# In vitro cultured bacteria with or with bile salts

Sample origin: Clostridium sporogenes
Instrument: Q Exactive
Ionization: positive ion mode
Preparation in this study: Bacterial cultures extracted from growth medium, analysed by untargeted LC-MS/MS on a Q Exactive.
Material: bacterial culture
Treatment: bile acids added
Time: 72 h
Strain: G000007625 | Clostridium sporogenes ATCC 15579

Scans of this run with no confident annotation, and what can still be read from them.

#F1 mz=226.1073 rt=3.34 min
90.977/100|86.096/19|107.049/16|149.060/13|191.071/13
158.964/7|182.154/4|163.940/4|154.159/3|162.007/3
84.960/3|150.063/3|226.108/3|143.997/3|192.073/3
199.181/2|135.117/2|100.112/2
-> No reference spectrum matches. No formula scored well. Losses from the precursor: H2O + NH3 to 191.071. By mass alone: 107.049 C7H7O+, 86.096 C5H12N+. Often a marker: 86.096 (leucine or isoleucine immonium); isomers are possible.

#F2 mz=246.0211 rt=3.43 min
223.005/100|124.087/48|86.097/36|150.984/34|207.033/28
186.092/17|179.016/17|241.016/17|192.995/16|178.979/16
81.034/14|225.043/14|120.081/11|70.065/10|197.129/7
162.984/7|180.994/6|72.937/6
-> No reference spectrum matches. No formula scored well. By mass alone: 81.034 C5H5O+.

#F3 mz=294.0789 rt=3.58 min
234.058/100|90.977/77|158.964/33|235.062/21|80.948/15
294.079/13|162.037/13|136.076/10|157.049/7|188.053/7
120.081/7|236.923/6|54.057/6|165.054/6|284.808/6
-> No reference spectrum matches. No formula scored well. Losses from the precursor: C2H4O2 to 234.058, C5H8O4 to 162.037. By mass alone: 136.076 C8H10NO+, 120.081 C8H10N+.
